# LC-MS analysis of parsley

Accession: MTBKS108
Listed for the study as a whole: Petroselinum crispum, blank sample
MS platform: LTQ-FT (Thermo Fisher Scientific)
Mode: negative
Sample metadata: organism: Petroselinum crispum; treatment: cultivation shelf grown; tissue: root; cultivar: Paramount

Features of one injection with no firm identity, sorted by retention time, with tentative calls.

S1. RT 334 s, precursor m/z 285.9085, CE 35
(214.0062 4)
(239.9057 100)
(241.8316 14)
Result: Reads as inorganic or metal-containing ion. (p = 0.65)

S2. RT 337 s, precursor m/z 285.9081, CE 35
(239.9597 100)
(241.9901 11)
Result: Reads as inorganic or metal-containing ion. (p = 0.65) The spectrum may be mixed.

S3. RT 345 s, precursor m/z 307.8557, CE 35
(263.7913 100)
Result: Tentative composition C7H4Br2NO3-. A better scan would help confirm this. Some main peaks are unassigned, so the spectrum may be mixed.

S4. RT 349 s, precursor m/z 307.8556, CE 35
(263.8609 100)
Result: Tentative composition C7H4Br2NO3-. Some main peaks are unassigned, so the spectrum may be mixed.

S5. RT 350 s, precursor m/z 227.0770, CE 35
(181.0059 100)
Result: Tentative composition C7H15O8-. This ion alone may not settle the call. Some main peaks are unassigned, so the spectrum may be mixed. The spectrum may be mixed.

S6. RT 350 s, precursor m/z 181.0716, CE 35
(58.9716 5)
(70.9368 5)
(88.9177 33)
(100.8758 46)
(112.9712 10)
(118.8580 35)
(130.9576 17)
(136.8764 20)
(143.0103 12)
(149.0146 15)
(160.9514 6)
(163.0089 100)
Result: Tentative composition C6H13O6-. Some main peaks are unassigned, so the spectrum may be mixed. The spectrum may be mixed.

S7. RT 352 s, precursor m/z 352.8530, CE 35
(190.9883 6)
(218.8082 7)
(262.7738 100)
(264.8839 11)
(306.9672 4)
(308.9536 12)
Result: Reads as inorganic or metal-containing ion. (p = 0.65)

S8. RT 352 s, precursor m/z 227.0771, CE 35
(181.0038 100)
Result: Tentative composition C7H15O8-. This ion alone may not settle the call. Some main peaks are unassigned, so the spectrum may be mixed.

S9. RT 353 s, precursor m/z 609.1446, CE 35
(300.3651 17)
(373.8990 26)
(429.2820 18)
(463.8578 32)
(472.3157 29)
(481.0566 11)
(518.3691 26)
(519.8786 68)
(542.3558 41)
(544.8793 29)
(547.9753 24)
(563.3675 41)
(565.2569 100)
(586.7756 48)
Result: The ion is C27H29O16-. A better scan would help confirm this. Some main peaks are unassigned, so the spectrum may be mixed.

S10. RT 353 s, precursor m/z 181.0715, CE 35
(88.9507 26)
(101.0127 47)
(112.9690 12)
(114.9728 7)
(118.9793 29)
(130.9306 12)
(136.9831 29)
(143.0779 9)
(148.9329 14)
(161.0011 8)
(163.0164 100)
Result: Tentative composition C6H13O6-. A better scan would help confirm this. Some main peaks are unassigned, so the spectrum may be mixed.

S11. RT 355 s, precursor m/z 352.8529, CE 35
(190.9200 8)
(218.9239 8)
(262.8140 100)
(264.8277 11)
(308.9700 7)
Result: Reads as inorganic or metal-containing ion. A better scan would help confirm this. (p = 0.78)

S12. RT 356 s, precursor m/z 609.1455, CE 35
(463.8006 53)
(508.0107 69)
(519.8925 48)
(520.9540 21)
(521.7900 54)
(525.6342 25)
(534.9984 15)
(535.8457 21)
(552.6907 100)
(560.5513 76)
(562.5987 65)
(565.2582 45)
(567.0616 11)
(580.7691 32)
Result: Tentative composition C27H29O16-. Some main peaks are unassigned, so the spectrum may be mixed.

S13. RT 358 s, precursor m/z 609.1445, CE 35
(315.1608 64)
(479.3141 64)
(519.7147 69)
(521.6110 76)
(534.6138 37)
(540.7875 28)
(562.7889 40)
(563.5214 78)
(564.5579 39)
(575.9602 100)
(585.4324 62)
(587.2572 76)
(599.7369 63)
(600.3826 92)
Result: Tentative composition C27H29O16-. A better scan would help confirm this. Some main peaks are unassigned, so the spectrum may be mixed.

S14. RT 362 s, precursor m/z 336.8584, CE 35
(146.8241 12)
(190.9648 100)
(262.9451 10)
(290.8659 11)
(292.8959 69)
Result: Reads as inorganic or metal-containing ion. (p = 0.65)

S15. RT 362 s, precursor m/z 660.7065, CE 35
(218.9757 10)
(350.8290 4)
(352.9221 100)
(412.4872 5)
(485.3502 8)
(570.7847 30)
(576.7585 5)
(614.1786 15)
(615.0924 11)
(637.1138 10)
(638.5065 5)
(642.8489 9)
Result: Reads as inorganic or metal-containing ion. (p = 0.65)

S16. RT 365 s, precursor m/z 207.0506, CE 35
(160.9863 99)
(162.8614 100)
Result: Tentative composition C7H11O7-. Some main peaks are unassigned, so the spectrum may be mixed. The spectrum may be mixed.

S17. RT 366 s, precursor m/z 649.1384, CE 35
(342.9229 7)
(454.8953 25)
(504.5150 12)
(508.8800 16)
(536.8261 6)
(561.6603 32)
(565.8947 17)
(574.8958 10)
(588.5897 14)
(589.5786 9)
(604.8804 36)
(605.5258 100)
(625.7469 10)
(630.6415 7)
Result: Reads as inorganic or metal-containing ion. (p = 0.65)

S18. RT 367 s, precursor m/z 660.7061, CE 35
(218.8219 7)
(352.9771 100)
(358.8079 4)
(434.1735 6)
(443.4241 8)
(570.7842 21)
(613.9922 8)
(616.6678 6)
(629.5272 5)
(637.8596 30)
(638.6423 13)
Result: Reads as inorganic or metal-containing ion. (p = 0.65)

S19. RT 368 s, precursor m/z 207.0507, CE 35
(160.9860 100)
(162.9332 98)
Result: Tentative composition C7H11O7-. A better scan would help confirm this. Some main peaks are unassigned, so the spectrum may be mixed.

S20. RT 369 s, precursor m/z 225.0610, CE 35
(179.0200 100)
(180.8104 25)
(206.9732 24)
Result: Mass differences fit C2H6O to 179.0200. Tentative composition C7H13O8-. (p = 0.58) The spectrum may be mixed.

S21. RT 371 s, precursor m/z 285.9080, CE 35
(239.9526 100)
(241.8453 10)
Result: Reads as inorganic or metal-containing ion. (p = 0.65)

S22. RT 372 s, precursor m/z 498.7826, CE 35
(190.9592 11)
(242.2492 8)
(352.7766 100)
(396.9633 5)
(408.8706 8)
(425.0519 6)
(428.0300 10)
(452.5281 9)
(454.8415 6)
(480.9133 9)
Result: Reads as inorganic or metal-containing ion. (p = 0.65)

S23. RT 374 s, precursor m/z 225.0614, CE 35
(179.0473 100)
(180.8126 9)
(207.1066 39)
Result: Tentative composition C7H13O8-. A better scan would help confirm this. Some main peaks are unassigned, so the spectrum may be mixed.

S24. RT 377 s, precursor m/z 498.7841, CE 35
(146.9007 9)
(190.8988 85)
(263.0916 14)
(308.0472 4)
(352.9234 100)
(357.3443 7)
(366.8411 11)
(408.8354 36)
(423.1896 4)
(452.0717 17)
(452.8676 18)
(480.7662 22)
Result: Reads as inorganic or metal-containing ion. (p = 0.65)

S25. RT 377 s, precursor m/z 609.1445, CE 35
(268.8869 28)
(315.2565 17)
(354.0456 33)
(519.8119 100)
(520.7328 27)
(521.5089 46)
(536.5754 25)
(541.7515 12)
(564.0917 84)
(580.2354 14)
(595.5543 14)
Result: Tentative composition C27H29O16-. Some main peaks are unassigned, so the spectrum may be mixed.

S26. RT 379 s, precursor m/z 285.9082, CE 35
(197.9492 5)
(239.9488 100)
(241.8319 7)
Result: Reads as inorganic or metal-containing ion. (p = 0.65)

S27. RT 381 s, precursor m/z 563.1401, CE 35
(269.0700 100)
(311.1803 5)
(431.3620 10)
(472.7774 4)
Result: Tentative composition C26H27O14-. This ion alone may not settle the call. Some main peaks are unassigned, so the spectrum may be mixed. The spectrum may be mixed.

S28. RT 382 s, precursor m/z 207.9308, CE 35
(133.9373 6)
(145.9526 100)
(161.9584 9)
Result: Reads as inorganic or metal-containing ion. (p = 0.65) The spectrum may be mixed.

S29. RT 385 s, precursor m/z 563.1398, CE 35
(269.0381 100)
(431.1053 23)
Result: Tentative composition C26H27O14-. This ion alone may not settle the call. The spectrum may be mixed.
